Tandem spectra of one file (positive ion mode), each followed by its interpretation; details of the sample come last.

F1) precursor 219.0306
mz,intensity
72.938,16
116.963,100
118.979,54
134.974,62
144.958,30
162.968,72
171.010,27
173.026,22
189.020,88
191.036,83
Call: Likely iron adduct ion: FeC7H15O4+. RT 162 s.

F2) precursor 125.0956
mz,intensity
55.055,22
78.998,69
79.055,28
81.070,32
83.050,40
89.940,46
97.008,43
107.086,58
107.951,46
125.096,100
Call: Ion formula C8H13O+; adduct and structure open. This scan alone may not settle the call. RT 159 s.

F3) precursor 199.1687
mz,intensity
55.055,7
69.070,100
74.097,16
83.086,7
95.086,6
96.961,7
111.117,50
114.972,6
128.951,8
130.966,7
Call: Likely formula C12H22O2 ([M+H]+, ion C12H23O2+). RT 168 s.
Peaks:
  55.055 = C4H7+
  69.070 = C5H9+
  83.086 = C6H11+
  95.086 = C7H11+
  111.117 = C8H15+ (C4H8O2 lost)

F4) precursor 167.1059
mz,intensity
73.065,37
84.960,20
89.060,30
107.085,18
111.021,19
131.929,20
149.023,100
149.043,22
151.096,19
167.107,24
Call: Likely formula C10H14O2 ([M+H]+, ion C10H15O2+). Much of the strong signal is not assigned to this ion. RT 169 s.

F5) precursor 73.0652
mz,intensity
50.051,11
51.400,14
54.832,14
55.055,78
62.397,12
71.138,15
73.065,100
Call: Ion formula C4H9O+; adduct and structure open. RT 162 s.
Peaks:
  55.055 = C4H7+ (H2O lost)
  73.065 = C4H9O+ (precursor)
Candidates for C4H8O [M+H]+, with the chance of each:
  2-methylpropanal, CC(C)C=O (14%)
  Butanone, CCC(C)=O (7%)
  Butanal, CCCC=O (4%)
  other (75%)

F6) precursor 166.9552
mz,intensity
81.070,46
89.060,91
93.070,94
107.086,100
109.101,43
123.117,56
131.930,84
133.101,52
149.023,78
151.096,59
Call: Unassigned. RT 166 s.

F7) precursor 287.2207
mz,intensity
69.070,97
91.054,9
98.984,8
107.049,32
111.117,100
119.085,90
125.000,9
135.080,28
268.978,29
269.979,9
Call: Likely 2,2,4-Trimethyl-1,3-pentadienol diisobutyrate, CC(C)C(=O)OCC(C)(C)C(OC(=O)C(C)C)C(C)C (C16H30O4, [M+H]+). RT 157 s.
Peaks:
  69.070 = C5H9+
  91.054 = C7H7+
  107.049 = C7H7O+
  111.117 = C8H15+
  119.085 = C9H11+
  135.080 = C9H11O+
Candidates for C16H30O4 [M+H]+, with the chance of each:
  2,2,4-Trimethyl-1,3-pentadienol diisobutyrate, CC(C)C(=O)OCC(C)(C)C(OC(=O)C(C)C)C(C)C (79%)
  other (21%)

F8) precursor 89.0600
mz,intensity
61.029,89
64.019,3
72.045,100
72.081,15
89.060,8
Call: Ion formula C4H9O2+; adduct and structure open. This scan alone may not settle the call. Much of the strong signal is not assigned to this ion. RT 167 s.

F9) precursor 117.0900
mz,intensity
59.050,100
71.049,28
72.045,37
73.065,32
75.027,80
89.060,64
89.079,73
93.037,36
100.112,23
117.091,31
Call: Ion formula C6H13O2+; adduct and structure open. Much of the strong signal is not assigned to this ion. RT 172 s.

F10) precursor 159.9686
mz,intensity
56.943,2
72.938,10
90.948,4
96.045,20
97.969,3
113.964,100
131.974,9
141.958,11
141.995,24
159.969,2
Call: Reads as inorganic or metal-containing ion. RT 177 s.

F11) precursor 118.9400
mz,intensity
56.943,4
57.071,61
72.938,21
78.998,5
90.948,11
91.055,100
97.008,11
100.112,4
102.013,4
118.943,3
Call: No confident match or formula. RT 162 s.

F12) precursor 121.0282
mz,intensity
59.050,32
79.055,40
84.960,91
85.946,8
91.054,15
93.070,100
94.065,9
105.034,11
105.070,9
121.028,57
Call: Ion formula probably C7H5O2+. This scan alone may not settle the call. Much of the strong signal is not assigned to this ion. RT 157 s.

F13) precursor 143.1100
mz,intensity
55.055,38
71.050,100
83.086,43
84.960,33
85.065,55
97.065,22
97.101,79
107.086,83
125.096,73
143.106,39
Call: Not annotated. RT 171 s.

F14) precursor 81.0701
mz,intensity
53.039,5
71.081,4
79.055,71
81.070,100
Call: Ion formula C6H9+; adduct and structure open. This scan alone may not settle the call. RT 176 s.

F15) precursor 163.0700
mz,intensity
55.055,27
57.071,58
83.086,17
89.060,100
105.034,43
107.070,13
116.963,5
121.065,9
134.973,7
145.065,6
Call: Small ions: 107.070 C4H11O3+, 89.060 C4H9O2+. RT 177 s.

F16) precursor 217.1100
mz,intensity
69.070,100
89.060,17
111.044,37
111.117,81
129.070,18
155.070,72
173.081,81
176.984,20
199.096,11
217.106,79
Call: Small ions: 111.117 C8H15+, 69.070 C5H9+. RT 155 s.

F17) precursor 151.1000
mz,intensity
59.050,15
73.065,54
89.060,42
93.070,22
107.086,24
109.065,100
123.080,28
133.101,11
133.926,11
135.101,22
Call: Small ions: 107.086 C8H11+, 93.070 C7H9+. RT 157 s.

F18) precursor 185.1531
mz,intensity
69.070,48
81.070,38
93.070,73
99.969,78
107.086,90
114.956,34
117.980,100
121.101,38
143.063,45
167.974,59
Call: Likely formula C11H20O2 ([M+H]+, ion C11H21O2+). RT 170 s.
Peaks:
  69.070 = C5H9+
  81.070 = C6H9+
  93.070 = C7H9+ (C4H12O2 lost)
  107.086 = C8H11+ (C3H10O2 lost)
  121.101 = C9H13+ (C2H8O2 lost)

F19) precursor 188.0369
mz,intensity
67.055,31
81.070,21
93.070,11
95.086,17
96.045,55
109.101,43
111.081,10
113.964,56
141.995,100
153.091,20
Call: Ion formula probably C7H10NO3S+. RT 171 s.
Peaks:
  67.055 = C5H7+
  81.070 = C6H9+
  93.070 = C7H9+ (HNO3S lost)
  96.045 = C5H6NO+ (C2H4O2S lost)
  113.964 = C3NO2S+ (C4H10O lost)
  141.995 = C5H4NO2S+ (C2H6O lost)

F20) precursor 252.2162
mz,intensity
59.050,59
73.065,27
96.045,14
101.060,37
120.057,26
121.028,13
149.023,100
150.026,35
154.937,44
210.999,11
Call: No annotation. RT 167 s.

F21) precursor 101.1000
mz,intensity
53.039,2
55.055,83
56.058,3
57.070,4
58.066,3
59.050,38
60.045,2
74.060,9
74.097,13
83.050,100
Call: No annotation. RT 169 s.

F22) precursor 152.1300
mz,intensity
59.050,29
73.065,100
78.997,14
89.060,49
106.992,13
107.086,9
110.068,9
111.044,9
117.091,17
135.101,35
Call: Small ions: 107.086 C8H11+. RT 178 s.

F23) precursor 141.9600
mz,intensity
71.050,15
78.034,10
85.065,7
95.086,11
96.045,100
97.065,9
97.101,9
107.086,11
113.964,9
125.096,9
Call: No confident match or formula. RT 160 s.

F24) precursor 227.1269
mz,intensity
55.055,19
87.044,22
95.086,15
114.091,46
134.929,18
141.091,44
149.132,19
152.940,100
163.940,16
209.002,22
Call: Likely formula C12H18O4 ([M+H]+, ion C12H19O4+). Much of the strong signal is not assigned to this ion. RT 163 s.

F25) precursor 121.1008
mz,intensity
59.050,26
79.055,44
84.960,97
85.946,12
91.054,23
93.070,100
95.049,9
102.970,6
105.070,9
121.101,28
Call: Ion formula C9H13+; adduct and structure open. This scan alone may not settle the call. RT 160 s.
Peaks:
  79.055 = C6H7+ (C3H6 lost)
  91.054 = C7H7+ (C2H6 lost)
  93.070 = C7H9+ (C2H4 lost)
  105.070 = C8H9+ (CH4 lost)
  121.101 = C9H13+ (precursor)

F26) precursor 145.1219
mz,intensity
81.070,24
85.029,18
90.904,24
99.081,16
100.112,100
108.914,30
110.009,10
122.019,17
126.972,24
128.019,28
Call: Likely formula C8H16O2 ([M+H]+, ion C8H17O2+). Much of the strong signal is not assigned to this ion. RT 175 s.

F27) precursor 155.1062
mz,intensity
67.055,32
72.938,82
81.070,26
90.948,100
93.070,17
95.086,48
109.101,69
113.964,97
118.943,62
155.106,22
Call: Likely formula C9H14O2 ([M+H]+, ion C9H15O2+). Much of the strong signal is not assigned to this ion. RT 163 s.

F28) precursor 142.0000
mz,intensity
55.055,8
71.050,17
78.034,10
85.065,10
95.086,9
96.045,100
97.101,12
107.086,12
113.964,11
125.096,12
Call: Unknown. RT 160 s.

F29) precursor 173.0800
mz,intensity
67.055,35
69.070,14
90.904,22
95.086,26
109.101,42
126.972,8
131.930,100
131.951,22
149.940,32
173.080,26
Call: Ion formula probably C8H13O4+. RT 165 s.

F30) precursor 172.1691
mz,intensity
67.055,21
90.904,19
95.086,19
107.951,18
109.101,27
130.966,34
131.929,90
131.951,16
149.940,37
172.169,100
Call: Ion formula probably C10H22NO+. Much of the strong signal is not assigned to this ion. RT 166 s.

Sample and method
The study covers: Bacteria, Fungi
Instrument: Q Exactive Plus
Preparation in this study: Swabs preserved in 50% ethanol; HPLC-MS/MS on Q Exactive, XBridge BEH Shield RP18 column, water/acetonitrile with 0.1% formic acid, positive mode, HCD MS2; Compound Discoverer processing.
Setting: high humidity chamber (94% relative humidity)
Material: building material coupon swab
Study: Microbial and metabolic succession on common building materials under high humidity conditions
Keywords: metabolomics, built environment
